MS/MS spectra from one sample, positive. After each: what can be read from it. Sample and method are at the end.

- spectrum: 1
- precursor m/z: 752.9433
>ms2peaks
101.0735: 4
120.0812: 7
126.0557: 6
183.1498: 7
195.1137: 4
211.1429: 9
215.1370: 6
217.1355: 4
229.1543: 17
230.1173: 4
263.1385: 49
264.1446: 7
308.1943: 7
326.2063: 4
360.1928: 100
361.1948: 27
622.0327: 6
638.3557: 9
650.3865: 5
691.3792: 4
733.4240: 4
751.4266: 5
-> Low-mass fragments fit 126.0557 C6H8NO2+, 120.0812 C8H10N+. Retention time: 329 s.

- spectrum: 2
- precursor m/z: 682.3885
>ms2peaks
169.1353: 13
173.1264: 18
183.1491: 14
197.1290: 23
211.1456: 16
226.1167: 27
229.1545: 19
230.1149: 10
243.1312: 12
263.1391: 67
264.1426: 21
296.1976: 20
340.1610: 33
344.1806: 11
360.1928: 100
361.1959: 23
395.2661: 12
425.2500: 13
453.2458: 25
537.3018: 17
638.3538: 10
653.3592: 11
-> No annotation. Retention time: 329 s.

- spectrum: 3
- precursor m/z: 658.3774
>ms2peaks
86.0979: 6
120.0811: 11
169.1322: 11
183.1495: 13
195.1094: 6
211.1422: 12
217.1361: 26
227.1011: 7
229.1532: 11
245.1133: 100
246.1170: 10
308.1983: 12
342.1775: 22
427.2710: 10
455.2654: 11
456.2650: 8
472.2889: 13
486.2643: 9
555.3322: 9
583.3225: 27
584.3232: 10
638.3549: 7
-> Low-mass fragments fit 120.0811 C8H10N+. Retention time: 335 s.

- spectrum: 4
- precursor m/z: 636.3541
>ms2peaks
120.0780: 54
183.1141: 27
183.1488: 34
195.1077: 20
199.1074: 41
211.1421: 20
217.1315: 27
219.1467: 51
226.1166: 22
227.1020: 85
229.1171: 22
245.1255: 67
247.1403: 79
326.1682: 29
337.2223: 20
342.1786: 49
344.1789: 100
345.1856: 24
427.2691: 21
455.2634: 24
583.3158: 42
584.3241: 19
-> Best ion formula, uncertain: C30H54NO13+. This spectrum alone may not be enough to confirm it. Retention time: 340 s.
Annotated peaks: 584.3241 C26H50NO13+ (C4H4 lost); 455.2634 C24H39O8+; 427.2691 C23H39O7+; 345.1856 C24H25O2+; 337.2223 C16H33O7+

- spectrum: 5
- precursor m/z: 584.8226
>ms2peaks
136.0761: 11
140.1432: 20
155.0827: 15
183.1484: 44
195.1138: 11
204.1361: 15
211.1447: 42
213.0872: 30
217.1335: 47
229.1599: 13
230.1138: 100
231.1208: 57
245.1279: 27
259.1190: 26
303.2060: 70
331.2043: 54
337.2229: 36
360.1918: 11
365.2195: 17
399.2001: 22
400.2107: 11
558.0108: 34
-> Low-mass fragments fit 140.1432 C9H18N+, 136.0761 C8H10NO+. Retention time: 340 s.

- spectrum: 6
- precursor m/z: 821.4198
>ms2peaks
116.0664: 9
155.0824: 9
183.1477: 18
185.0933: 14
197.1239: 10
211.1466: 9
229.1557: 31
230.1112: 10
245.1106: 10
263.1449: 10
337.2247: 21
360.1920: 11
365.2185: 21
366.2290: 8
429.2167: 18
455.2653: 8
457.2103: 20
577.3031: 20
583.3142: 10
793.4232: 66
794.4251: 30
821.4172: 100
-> Ion C41H57N8O10+, likely [M+H]+ of C41H56N8O10; structure open. A better scan would help confirm this. Retention time: 343 s.
Annotated peaks: 821.4172 precursor; 793.4232 C40H57N8O9+ (CO lost); 366.2290 C21H28N5O+; 263.1449 C8H19N6O4+; 211.1466 C16H19+; 183.1477 C10H19N2O+

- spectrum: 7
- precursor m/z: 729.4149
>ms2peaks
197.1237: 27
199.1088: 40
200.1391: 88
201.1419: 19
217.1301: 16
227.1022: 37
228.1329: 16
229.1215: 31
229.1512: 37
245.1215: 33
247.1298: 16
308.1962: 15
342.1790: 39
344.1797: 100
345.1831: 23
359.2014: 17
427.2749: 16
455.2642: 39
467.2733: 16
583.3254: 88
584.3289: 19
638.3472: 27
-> Losses from the precursor: C3H9NO2 to 638.3472. Retention time: 344 s.

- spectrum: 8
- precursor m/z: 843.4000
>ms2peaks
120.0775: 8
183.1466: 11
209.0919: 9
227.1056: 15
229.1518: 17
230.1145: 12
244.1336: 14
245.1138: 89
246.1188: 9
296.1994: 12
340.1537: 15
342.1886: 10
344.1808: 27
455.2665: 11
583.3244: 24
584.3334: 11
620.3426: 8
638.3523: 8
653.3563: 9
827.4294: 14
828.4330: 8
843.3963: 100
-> Ion C41H56N8NaO10+, likely [M+Na]+ of C41H56N8O10; structure open. Another ion of the same compound would help confirm this. Retention time: 345 s.
Annotated peaks: 843.3963 precursor; 227.1056 C15H15O2+; 183.1466 C8H20N2NaO+

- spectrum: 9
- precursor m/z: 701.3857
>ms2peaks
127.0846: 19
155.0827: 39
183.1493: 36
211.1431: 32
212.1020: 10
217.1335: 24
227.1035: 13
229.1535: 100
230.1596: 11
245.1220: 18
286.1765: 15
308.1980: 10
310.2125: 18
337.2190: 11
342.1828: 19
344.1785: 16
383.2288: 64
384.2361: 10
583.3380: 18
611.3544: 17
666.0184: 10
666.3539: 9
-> Best ion formula, uncertain: C35H53N6O9+. Retention time: 353 s.
Annotated peaks: 611.3544 C32H47N6O6+ (C3H6O3 lost); 245.1220 C9H17N4O4+; 229.1535 C11H21N2O3+; 217.1335 C13H17N2O+; 212.1020 C9H14N3O3+; 211.1431 C11H19N2O2+; 183.1493 C10H19N2O+

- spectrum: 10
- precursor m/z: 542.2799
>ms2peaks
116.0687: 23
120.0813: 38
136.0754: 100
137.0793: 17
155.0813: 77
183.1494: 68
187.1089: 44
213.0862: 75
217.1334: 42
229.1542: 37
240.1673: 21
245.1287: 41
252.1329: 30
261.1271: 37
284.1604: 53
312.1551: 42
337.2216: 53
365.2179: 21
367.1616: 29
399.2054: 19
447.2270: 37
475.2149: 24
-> Low-mass fragments fit 120.0813 C8H10N+, 116.0687 C5H10NO2+. Retention time: 354 s.

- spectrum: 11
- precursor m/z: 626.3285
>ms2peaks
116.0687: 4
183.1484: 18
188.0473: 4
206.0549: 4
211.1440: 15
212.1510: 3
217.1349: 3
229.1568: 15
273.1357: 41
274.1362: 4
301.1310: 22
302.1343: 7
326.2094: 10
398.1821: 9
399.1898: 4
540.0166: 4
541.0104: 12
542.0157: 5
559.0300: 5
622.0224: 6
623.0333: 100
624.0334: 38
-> Ion C31H44N7O7+, likely [M+H]+ of C31H43N7O7; structure open. Much of the strong signal is not assigned to this ion. Retention time: 355 s.

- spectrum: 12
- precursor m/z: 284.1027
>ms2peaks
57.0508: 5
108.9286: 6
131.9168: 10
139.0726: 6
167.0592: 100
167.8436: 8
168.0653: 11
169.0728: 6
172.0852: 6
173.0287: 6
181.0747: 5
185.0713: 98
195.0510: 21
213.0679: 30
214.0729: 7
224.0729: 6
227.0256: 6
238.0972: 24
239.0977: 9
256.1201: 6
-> Ion C15H14N3O3+, likely [M+H]+ of C15H13N3O3; structure open. Retention time: 358 s.
Annotated peaks: 238.0972 C14H12N3O+ (CH2O2 lost); 185.0713 C11H9N2O+ (C4H5NO2 lost); 181.0747 C12H9N2+; 172.0852 C10H10N3+; 167.0592 C11H7N2+

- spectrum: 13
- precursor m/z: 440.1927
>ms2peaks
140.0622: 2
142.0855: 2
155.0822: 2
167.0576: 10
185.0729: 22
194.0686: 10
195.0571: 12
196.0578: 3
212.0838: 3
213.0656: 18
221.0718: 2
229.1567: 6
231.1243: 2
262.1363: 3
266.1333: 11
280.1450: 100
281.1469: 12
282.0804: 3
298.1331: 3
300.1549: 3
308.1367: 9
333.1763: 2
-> Ion C22H26N5O5+, likely [M+H]+ of C22H25N5O5; structure open. Retention time: 361 s.
Annotated peaks: 308.1367 C18H18N3O2+; 229.1567 C16H21O+; 213.0656 C12H9N2O2+; 194.0686 C12H8N3+
Possible structures for C22H25N5O5 [M+H]+ (probability): CC(C)CC(NC(=O)c1cc2c(cn1)[nH]c1ccccc12)C(=O)NC(CC(N)=O)C(=O)O (in silico): 0.18; other: 0.82

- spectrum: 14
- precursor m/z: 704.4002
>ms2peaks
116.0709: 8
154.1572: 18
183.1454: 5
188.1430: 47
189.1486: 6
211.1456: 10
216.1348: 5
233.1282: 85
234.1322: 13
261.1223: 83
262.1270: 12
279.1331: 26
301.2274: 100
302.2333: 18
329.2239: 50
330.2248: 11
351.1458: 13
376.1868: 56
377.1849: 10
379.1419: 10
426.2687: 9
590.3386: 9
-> Ion C39H54N5O7+, likely [M+H]+ of C39H53N5O7; structure open. Likely class: Carboxylic acids and derivatives. Retention time: 364 s.
Annotated peaks: 590.3386 C38H44N3O3+; 426.2687 C20H36N5O5+; 379.1419 C25H19N2O2+; 329.2239 C25H29+; 301.2274 C19H29N2O+; 279.1331 C14H19N2O4+; 261.1223 C14H17N2O3+; 233.1282 C13H17N2O2+; 211.1456 C16H19+; 188.1430 C13H18N+; 154.1572 C10H20N+; 116.0709 C5H10NO2+

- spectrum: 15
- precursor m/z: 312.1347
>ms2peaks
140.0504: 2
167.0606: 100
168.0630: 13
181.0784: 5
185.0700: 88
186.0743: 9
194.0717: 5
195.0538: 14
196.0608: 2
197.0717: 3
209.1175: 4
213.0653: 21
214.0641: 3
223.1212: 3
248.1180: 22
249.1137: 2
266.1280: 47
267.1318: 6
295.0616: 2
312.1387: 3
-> [M+H]+ of C17H17N3O3; best candidate, uncertain: CC(C)C(NC(=O)c1cc2c(cn1)[nH]c1ccccc12)C(=O)O. Retention time: 368 s.
Annotated peaks: 266.1280 C16H16N3O+ (CH2O2 lost); 248.1180 C16H14N3+ (CH2O2 + H2O lost); 213.0653 C12H9N2O2+ (C5H9NO lost); 195.0538 C12H7N2O+; 185.0700 C11H9N2O+; 167.0606 C11H7N2+
Possible structures for C17H17N3O3 [M+H]+ (probability): CC(C)C(NC(=O)c1cc2c(cn1)[nH]c1ccccc12)C(=O)O: 0.58; CC(C)C(NC(=O)c1nccc2c1[nH]c1ccccc12)C(=O)O (in silico): 0.05; other: 0.37

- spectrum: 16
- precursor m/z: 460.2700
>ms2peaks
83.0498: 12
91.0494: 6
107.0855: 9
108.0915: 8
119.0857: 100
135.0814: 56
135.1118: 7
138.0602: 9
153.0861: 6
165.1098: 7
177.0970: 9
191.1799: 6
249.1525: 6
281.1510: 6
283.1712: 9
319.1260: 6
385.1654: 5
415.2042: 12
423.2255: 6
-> Composition C26H38NO6+; not identified further. A better scan would help confirm this. Retention time: 371 s.
Annotated peaks: 281.1510 C19H21O2+; 191.1799 C14H23+; 119.0857 C9H11+; 107.0855 C8H11+; 83.0498 C5H7O+

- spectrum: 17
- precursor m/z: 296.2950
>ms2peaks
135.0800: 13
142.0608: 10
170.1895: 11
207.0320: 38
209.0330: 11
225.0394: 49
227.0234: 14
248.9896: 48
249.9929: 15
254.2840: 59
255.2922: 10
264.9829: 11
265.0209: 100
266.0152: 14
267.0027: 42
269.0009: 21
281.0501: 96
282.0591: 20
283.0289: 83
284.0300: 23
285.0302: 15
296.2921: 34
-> Losses from the precursor: C2H2O to 254.2840. Low-mass fragments fit 170.1895 C11H24N+. Retention time: 373 s.

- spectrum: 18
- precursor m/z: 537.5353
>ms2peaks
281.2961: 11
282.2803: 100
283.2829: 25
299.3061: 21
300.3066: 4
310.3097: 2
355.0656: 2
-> Composition C34H69N2O2+; not identified further. A better scan would help confirm this. Retention time: 385 s.

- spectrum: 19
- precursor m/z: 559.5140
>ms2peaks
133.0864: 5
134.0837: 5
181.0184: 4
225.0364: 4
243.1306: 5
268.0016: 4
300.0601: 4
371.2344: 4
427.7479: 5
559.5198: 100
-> Composition C34H68N2NaO2+; not identified further. Another ion of the same compound would help confirm this. Retention time: 385 s.

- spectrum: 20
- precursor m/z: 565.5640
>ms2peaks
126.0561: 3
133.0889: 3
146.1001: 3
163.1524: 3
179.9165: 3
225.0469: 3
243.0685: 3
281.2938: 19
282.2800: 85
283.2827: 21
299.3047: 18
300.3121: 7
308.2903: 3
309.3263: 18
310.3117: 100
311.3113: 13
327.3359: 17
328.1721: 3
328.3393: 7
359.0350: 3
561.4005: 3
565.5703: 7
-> Composition C36H73N2O2+; not identified further. Likely class: Fatty Acyls. A better scan would help confirm this. Retention time: 387 s.
Annotated peaks: 565.5703 precursor; 327.3359 C20H43N2O+; 309.3263 C20H41N2+; 299.3047 C18H39N2O+; 282.2800 C18H36NO+; 281.2938 C18H37N2+

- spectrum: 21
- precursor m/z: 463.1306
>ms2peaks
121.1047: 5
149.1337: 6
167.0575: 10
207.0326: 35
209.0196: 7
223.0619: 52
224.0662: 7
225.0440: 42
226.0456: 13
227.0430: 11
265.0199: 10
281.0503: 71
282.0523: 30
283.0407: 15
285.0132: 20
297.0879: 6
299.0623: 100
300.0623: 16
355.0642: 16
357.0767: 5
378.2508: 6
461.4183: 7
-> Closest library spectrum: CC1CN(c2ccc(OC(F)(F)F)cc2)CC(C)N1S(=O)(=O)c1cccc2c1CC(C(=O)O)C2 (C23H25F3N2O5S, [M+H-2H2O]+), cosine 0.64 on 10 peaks; too weak to name it. Retention time: 388 s.

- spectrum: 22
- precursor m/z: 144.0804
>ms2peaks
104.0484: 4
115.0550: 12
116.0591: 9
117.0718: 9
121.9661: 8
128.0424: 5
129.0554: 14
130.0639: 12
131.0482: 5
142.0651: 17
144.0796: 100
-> Composition C10H10N+; not identified further. Retention time: 404 s.

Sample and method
Organism: Staphylococcus aureus
Acquired on: impact
Method: positive polarity, MS2
Strain: TCH1516
Medium: CA-MHB
Time: 3.5 h
Project: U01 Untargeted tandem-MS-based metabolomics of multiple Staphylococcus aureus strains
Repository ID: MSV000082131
